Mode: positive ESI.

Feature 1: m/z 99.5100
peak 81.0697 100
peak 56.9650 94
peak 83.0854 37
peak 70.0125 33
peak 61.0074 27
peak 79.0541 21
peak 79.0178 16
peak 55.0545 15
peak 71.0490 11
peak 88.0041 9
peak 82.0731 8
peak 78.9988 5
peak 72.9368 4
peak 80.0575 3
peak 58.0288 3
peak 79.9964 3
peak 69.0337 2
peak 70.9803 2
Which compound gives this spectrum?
Unassigned. It comes off at 4.6 min.

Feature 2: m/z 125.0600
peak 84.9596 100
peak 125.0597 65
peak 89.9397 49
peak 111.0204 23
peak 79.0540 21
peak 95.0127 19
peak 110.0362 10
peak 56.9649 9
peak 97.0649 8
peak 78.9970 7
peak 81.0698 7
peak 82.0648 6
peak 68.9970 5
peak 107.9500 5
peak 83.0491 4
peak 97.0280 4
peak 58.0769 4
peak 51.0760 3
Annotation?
The ion is C7H9O2+. Possibly formed in the source. Some main peaks are unassigned, so the spectrum may be mixed. It comes off at 4.6 min.

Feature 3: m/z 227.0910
peak 167.0699 100 C9H11O3+ (loss of C2H4O2)
peak 145.9294 50
peak 163.9399 44
peak 177.0546 39 C10H9O3+ (loss of CH6O2)
peak 149.0592 34 C9H9O2+ (loss of C2H6O3)
peak 128.9506 27
peak 153.0546 22 C8H9O3+ (loss of C3H6O2)
peak 135.9453 14
peak 125.0597 14 C7H9O2+ (loss of C4H6O3)
peak 121.0645 7 C8H9O+ (loss of C3H6O4)
peak 209.0803 6 C11H13O4+ (loss of H2O)
peak 55.9345 6
peak 137.0597 6 C8H9O2+ (loss of C3H6O3)
peak 159.0442 5 C10H7O2+ (loss of CH8O3)
peak 155.0701 5 C8H11O3+ (loss of C3H4O2)
peak 114.9559 5
peak 116.9516 5
peak 105.9348 5
Which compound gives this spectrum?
Ion C11H15O5+, likely [M+H]+ of C11H14O5; structure open. Confidence 0.87. It comes off at 4.6 min.

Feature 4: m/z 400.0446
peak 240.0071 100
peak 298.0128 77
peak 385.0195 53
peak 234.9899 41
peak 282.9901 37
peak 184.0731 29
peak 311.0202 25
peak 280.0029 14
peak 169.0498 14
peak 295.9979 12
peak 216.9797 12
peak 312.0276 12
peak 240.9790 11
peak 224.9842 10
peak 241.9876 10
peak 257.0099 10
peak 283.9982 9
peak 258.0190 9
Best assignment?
Formula candidates: C14H14N3O9S+ (100% of fragment height). It comes off at 4.6 min.

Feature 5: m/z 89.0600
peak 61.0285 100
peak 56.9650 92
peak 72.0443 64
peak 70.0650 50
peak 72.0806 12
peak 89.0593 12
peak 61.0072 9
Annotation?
Losses from the precursor: C2H4 to 61.0285. Fragments with one fitting formula: 61.0285 C2H5O2+. It comes off at 4.7 min.

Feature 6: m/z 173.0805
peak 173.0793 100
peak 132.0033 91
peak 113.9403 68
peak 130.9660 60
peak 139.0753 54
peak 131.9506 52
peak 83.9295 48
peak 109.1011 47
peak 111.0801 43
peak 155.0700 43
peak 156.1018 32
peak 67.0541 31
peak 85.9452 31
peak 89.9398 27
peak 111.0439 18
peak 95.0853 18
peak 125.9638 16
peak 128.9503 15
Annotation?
Tentative composition C8H13O4+. Possibly formed in the source. Some main peaks are unassigned, so the spectrum may be mixed. It comes off at 4.7 min.

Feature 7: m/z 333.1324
peak 137.0594 100 C8H9O2+ (loss of C10H12O4)
peak 167.0699 98 C9H11O3+ (loss of C9H10O3)
peak 165.0001 18
peak 169.1790 17
peak 164.9843 14
peak 162.9608 12
peak 134.0007 12
peak 133.9891 8
peak 162.9453 8
peak 157.0567 8
peak 178.0694 7
peak 128.1681 6
peak 155.1649 6
peak 175.7845 5
peak 158.9850 5
peak 146.9120 5
peak 138.0628 5
peak 168.0732 5
What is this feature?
The ion is C18H21O6+. This scan alone may not settle the call. Confidence 0.98. It comes off at 4.7 min.

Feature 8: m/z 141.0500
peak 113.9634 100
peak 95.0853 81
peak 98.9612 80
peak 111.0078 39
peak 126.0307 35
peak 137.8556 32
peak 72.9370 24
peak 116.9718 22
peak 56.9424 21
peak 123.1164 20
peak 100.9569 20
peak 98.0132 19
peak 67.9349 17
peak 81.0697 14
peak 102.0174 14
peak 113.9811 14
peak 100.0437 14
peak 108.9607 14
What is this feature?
Not annotated. It comes off at 4.7 min.

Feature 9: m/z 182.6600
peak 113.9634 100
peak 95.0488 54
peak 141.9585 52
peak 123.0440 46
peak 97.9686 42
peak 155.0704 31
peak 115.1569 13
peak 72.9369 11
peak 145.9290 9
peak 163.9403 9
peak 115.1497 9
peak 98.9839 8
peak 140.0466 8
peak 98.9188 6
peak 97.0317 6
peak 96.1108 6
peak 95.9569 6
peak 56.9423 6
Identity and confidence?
Likely inorganic or metal-containing ion. Confidence 0.80. It comes off at 4.7 min.

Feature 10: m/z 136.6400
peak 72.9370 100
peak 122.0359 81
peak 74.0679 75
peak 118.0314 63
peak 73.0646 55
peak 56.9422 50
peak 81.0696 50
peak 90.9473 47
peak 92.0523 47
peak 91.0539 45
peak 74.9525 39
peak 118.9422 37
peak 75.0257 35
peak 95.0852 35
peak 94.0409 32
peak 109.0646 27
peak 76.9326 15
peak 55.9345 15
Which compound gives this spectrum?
Not annotated. It comes off at 4.7 min.

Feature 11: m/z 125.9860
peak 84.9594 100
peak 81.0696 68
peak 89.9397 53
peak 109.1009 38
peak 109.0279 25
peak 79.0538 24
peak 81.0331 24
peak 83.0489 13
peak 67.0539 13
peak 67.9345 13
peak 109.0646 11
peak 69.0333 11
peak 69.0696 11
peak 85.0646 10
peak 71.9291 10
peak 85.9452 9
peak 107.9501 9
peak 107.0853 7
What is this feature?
Unassigned. It comes off at 4.7 min.

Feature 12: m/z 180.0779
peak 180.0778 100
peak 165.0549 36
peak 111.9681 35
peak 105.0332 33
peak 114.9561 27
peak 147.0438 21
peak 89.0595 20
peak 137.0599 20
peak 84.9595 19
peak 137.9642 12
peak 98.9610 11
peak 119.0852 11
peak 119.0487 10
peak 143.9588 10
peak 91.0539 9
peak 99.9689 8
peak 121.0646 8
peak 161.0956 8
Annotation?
Fragments with one fitting formula: 119.0852 C9H11+, 91.0539 C7H7+, 89.0595 C4H9O2+. Often a marker: 91.0539 (benzyl or tropylium), 89.0595 (polyethylene glycol unit); isomers are possible. It comes off at 4.8 min.

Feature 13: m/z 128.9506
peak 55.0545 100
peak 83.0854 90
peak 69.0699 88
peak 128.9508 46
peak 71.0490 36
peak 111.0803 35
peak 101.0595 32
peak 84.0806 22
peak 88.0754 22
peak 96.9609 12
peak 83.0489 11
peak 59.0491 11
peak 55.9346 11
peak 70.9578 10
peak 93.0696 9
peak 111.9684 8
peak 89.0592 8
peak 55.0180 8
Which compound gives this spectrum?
Not annotated. It comes off at 4.8 min.

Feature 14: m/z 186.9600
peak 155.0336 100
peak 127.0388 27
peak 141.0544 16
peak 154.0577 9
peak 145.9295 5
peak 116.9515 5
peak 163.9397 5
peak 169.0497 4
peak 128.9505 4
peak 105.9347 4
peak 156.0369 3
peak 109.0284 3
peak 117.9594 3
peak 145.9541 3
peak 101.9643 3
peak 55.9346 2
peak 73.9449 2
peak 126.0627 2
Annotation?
Likely inorganic or metal-containing ion. Confidence 0.80. It comes off at 4.8 min.

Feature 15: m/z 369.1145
peak 137.0595 100 C8H9O2+
peak 167.0700 98 C9H11O3+
peak 168.0730 18
peak 138.0626 13
peak 369.1147 4 C15H22NaO9+ (precursor)
peak 216.0903 3
peak 283.0952 3
peak 268.9965 2
peak 311.2772 2
peak 193.8378 2
peak 72.9897 2
peak 78.8882 1
Best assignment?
Tentative composition C15H22NaO9+. Confidence 0.57. It comes off at 4.8 min.
Structure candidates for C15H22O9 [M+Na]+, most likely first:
COc1cc(COC2OC(CO)C(O)C(O)C2O)cc(OC)c1O 13%
other 87%

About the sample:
Listed for the study as a whole: Bacteria, Fungi
Mass spectrometer: Q Exactive Plus
Preparation in this study: Wood shavings (20 mg) extracted in 50/50 methanol/water overnight; swabs extracted in ethanol; dried and reconstituted in 5% acetonitrile/water with 0.1% formic acid; reverse phase LC-MS/MS on Q Exactive Plus.
Method: reverse phase LC-MS/MS, Q Exactive Plus
Material: wood shavings extract
Extract: 50% methanol soak
Project: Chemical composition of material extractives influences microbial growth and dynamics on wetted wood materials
Tags: metabolomics, built environment, wood
